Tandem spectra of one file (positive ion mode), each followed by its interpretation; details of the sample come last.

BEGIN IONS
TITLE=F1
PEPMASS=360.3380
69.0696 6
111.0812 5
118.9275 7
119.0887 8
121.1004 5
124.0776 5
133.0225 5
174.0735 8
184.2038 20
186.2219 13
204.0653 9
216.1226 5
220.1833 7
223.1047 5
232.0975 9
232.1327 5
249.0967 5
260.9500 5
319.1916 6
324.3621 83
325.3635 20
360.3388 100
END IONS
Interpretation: Tentative composition C22H47ClN+. Estimated probability 0.60. Retention time: 407 s.
Chance of each structure: 1-chloro-N-decyl-N-methylundecan-1-amine, CCCCCCCCCCC(Cl)N(C)CCCCCCCCCC as [M+H]+ (16%); chloromethyl-didecyl-methylazanium, CCCCCCCCCC[N+](C)(CCl)CCCCCCCCCC as [M]+ (3%); something else (81%)
Peak assignments: 69.0696 = C5H9+; 186.2219 = C12H28N+; 220.1833 = C12H27ClN+; 324.3621 = C22H46N+; 360.3388 = C22H47ClN+ precursor

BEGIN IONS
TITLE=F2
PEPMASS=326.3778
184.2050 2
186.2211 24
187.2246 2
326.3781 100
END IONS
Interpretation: Likely Didecyl-dimethylammonium, CCCCCCCCCC[N+](C)(C)CCCCCCCCCC or a close isomer (C22H48N, [M]+). Likely class: Organonitrogen compounds. Estimated probability 0.81. Retention time: 399 s.
Chance of each structure for C22H48N [M]+: Didecyl-dimethylammonium, CCCCCCCCCC[N+](C)(C)CCCCCCCCCC (81%); something else (19%)
Peak assignments: 184.2050 = C12H26N+; 186.2211 = C12H28N+; 326.3781 = C22H48N+ precursor

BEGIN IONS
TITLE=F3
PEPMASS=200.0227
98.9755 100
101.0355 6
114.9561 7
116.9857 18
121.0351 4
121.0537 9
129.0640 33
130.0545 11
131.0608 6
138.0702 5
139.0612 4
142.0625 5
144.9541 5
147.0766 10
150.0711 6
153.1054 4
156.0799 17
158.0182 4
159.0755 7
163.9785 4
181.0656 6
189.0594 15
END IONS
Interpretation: Likely inorganic or metal-containing ion. A better scan would help confirm this. Estimated probability 0.78. Retention time: 378 s.

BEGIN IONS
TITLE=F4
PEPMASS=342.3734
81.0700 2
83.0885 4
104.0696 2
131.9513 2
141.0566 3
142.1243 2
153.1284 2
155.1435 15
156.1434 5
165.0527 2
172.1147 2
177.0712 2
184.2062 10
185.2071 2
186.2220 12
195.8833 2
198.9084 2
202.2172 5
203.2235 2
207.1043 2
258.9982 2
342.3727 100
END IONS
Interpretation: Tentative composition C22H48NO+. A better scan would help confirm this. Retention time: 380 s.

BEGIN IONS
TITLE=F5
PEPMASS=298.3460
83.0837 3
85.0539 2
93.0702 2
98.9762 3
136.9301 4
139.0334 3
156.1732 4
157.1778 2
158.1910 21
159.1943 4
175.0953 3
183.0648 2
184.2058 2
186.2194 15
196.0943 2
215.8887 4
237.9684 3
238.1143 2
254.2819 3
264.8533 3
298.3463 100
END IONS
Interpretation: Composition C20H44N+; not identified further. Retention time: 388 s.

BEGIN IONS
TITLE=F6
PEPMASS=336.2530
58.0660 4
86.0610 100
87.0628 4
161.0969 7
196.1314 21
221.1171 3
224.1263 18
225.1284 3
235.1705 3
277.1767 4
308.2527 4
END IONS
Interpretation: C20H34NO3+; most likely C20H33NO3 as [M+H]+. No structure assigned. Estimated probability 0.75. Retention time: 419 s.
Chance of each structure for C20H33NO3 [M+H]+: CN(C=O)CCOCCOc1ccc(C(C)(C)CC(C)(C)C)cc1 (in silico) (15%); something else (85%)
Peak assignments: 86.0610 = C4H8NO+; 161.0969 = C11H13O+; 196.1314 = C11H18NO2+; 224.1263 = C12H18NO3+

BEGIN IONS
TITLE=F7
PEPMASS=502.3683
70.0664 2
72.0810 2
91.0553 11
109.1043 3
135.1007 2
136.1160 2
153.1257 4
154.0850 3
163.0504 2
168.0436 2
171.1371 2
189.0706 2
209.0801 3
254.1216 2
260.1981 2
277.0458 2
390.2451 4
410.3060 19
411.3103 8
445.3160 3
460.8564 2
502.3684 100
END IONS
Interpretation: Tentative composition C34H48NO2+. A better scan would help confirm this. Estimated probability 0.80. Retention time: 400 s.
Peak assignments: 72.0810 = C4H10N+; 91.0553 = C7H7+; 153.1257 = C10H17O+; 154.0850 = C8H12NO2+; 168.0436 = C11H6NO+; 171.1371 = C10H19O2+; 189.0706 = C15H9+; 390.2451 = C26H32NO2+; 410.3060 = C27H40NO2+; 502.3684 = C34H48NO2+ precursor

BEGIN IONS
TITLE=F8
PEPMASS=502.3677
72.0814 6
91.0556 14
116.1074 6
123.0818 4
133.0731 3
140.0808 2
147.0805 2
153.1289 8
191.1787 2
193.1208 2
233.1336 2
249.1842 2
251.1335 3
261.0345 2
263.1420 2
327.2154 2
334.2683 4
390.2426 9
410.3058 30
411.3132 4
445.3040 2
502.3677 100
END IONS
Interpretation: Tentative composition C34H48NO2+. Estimated probability 0.57. Retention time: 401 s.
Peak assignments: 72.0814 = C4H10N+; 116.1074 = C6H14NO+; 147.0805 = C10H11O+; 191.1787 = C14H23+; 193.1208 = C12H17O2+; 233.1336 = C18H17+; 249.1842 = C16H25O2+; 263.1420 = C19H19O+; 390.2426 = C26H32NO2+; 410.3058 = C27H40NO2+; 502.3677 = C34H48NO2+ precursor

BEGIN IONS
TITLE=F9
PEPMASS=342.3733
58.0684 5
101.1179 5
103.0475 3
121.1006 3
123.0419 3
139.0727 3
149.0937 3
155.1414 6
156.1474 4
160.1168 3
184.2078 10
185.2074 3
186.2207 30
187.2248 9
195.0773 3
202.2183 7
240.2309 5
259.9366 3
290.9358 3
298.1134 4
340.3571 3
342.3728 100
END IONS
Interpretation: Tentative composition C22H48NO+. Retention time: 381 s.

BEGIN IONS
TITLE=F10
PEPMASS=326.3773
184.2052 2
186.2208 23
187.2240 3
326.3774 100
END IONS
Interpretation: Likely Didecyl-dimethylammonium, CCCCCCCCCC[N+](C)(C)CCCCCCCCCC or a close isomer (C22H48N, [M]+). Likely class: Organonitrogen compounds. Estimated probability 0.81. Retention time: 417 s.
Chance of each structure for C22H48N [M]+: Didecyl-dimethylammonium, CCCCCCCCCC[N+](C)(C)CCCCCCCCCC (81%); something else (19%)
Peak assignments: 184.2052 = C12H26N+; 186.2208 = C12H28N+; 326.3774 = C22H48N+ precursor

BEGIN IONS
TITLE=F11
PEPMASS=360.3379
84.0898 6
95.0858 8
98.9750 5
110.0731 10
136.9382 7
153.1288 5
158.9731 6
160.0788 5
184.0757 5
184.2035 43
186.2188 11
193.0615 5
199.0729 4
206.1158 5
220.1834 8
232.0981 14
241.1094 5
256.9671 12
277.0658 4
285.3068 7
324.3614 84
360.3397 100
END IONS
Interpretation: Neutral losses: HCl to 324.3614. Fragments with one fitting formula: 95.0858 C7H11+. No formula scored well. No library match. Retention time: 408 s.

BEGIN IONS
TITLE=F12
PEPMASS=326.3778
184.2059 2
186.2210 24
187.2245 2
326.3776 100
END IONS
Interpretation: Likely Didecyl-dimethylammonium, CCCCCCCCCC[N+](C)(C)CCCCCCCCCC or a close isomer (C22H48N, [M]+). Likely class: Organonitrogen compounds. Estimated probability 0.81. Retention time: 419 s.
Chance of each structure for C22H48N [M]+: Didecyl-dimethylammonium, CCCCCCCCCC[N+](C)(C)CCCCCCCCCC (81%); something else (19%)
Peak assignments: 184.2059 = C12H26N+; 186.2210 = C12H28N+; 326.3776 = C22H48N+ precursor

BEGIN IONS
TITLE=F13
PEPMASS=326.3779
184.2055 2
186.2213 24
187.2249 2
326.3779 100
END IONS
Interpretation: Likely Didecyl-dimethylammonium, CCCCCCCCCC[N+](C)(C)CCCCCCCCCC or a close isomer (C22H48N, [M]+). Likely class: Organonitrogen compounds. Estimated probability 0.81. Retention time: 401 s.
Chance of each structure for C22H48N [M]+: Didecyl-dimethylammonium, CCCCCCCCCC[N+](C)(C)CCCCCCCCCC (81%); something else (19%)
Peak assignments: 184.2055 = C12H26N+; 186.2213 = C12H28N+; 326.3779 = C22H48N+ precursor

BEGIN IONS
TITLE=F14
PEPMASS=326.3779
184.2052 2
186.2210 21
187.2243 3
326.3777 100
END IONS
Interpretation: Likely Didecyl-dimethylammonium, CCCCCCCCCC[N+](C)(C)CCCCCCCCCC or a close isomer (C22H48N, [M]+). Likely class: Organonitrogen compounds. Estimated probability 0.81. Retention time: 397 s.
Chance of each structure for C22H48N [M]+: Didecyl-dimethylammonium, CCCCCCCCCC[N+](C)(C)CCCCCCCCCC (81%); something else (19%)
Peak assignments: 184.2052 = C12H26N+; 186.2210 = C12H28N+; 326.3777 = C22H48N+ precursor

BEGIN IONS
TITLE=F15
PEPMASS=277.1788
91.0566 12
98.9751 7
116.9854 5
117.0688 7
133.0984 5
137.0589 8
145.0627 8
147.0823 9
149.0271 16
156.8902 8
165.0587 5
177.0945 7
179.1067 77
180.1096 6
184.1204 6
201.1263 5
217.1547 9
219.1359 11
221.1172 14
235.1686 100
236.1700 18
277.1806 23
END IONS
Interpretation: C17H25O3+; most likely C17H24O3 as [M+H]+. No structure assigned. A better scan would help confirm this. Estimated probability 0.78. Retention time: 413 s.
Chance of each structure for C17H24O3 [M+H]+: C=C1C(C2C(CCC(C)=O)C2(C)C)=CCC1OC(C)=O (11%); something else (89%)
Peak assignments: 117.0688 = C9H9+; 137.0589 = C8H9O2+; 179.1067 = C11H15O2+; 201.1263 = C14H17O+; 219.1359 = C14H19O2+; 221.1172 = C13H17O3+; 235.1686 = C15H23O2+; 277.1806 = C17H25O3+ precursor

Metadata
Mass spectrometer: impact
Sample: setting: static 24-well plate, 37 C; medium: LB; run type: medium control; time: 72 h
Title: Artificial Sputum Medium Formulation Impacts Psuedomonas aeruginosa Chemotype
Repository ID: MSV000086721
